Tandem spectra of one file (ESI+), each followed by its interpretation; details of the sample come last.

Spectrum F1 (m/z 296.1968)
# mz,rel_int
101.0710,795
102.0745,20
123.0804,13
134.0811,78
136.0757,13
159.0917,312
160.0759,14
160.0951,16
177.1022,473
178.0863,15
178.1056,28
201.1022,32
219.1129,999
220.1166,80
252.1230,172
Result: Candidate ion formulas, none certain: C15H26N3O3+, score 0.89. The first would be C15H25N3O3 as [M+H]+. If C15H26N3O3+: fragments: 219.1129 C12H15N2O2+, 177.1022 C10H13N2O+, 159.0917 C10H11N2+, 134.0811 C5H12NO3+, 101.0710 C4H9N2O+. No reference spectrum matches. RT = 144 s

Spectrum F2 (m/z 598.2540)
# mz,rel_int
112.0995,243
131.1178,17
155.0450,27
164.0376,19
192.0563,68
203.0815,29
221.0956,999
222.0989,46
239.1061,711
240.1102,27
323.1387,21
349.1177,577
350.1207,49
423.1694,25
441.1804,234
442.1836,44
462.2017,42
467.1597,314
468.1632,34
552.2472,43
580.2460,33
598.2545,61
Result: Tentative composition C34H36N3O7+. RT = 209 s.
Assigned peaks: 221.0956 C16H13O+; 239.1061 C16H15O2+; 349.1177 C20H17N2O4+; 441.1804 C27H25N2O4+; 462.2017 C26H28N3O5+; 467.1597 C28H23N2O5+; 552.2472 C33H34N3O5+ (loss of CH2O2); 598.2545 precursor

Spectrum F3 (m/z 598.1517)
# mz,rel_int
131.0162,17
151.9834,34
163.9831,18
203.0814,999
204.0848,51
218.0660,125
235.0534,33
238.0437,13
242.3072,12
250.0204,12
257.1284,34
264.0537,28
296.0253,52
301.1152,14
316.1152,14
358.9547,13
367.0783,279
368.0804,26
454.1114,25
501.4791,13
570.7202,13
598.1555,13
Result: Candidate ion formulas, none certain: C25H32N3O10S2+, score 0.15. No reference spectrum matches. RT = 96 s

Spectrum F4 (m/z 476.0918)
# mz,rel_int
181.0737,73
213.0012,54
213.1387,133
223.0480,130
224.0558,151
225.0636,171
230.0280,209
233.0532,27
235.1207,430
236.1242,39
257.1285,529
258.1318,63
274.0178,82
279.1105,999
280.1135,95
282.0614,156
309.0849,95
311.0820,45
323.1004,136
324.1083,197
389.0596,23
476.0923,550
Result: Formula: undetermined. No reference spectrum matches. RT = 94 s

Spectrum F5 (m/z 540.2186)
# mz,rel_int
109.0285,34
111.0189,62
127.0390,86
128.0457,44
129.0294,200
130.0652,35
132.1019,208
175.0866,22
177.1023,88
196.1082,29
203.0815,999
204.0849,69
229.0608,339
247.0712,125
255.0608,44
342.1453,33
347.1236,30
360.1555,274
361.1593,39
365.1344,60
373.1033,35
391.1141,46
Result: Losses from the precursor: C6H12O6 to 360.1555. Candidate ion formulas, none certain: C24H34N3O11+, score 0.54. The first would be C24H33N3O11 as [M+H]+. If C24H34N3O11+: main product ions: 391.1141 C18H19N2O8+, 365.1344 C17H21N2O7+, 360.1555 C18H22N3O5+, 255.0608 C10H11N2O6+, 247.0712 C12H11N2O4+, 229.0608 C12H9N2O3+, 203.0815 C11H11N2O2+, 177.1023 C10H13N2O+, 132.1019 C6H14NO2+, 129.0294 C4H5N2O3+, 128.0457 C4H6N3O2+, 127.0390 C6H7O3+, 111.0189 C4H3N2O2+. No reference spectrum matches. RT = 218 s

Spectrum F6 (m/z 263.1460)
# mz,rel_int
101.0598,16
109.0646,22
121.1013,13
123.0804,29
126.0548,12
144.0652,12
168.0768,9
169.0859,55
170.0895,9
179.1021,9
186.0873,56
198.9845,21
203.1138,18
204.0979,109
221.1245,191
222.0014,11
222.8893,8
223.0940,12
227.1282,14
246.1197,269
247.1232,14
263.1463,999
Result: [M+H]+ of C8H18N6O4; a weak lead is Streptidine, NC(N)=NC1C(O)C(O)C(O)C(N=C(N)N)C1O or something close to it. Likely class: Organooxygen compounds. RT = 138 s.
Candidates for C8H18N6O4 [M+H]+, with the chance of each: Streptidine, NC(N)=NC1C(O)C(O)C(O)C(N=C(N)N)C1O: 32%; NN=CNC1C(O)C(O)C(O)C(N=C(N)N)C1O: 5%; none of these: 63%
Assigned peaks: 186.0873 C7H12N3O3+ (loss of CH7N3O); 203.1138 C7H15N4O3+ (loss of CH4N2O); 204.0979 C7H14N3O4+ (loss of CH5N3); 221.1245 C7H17N4O4+ (loss of CH2N2); 246.1197 C8H16N5O4+ (loss of NH3); 263.1463 precursor

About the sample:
Species: Mus musculus
Acquired on: Q Exactive
Method: Q Exactive, C18 reverse phase, ESI positive, data-dependent MS/MS
Material: primary neuronal culture
Extract: methanol-water (1:1), C18 fractions
Data set: Mice neuronal culture C18-collected fractions
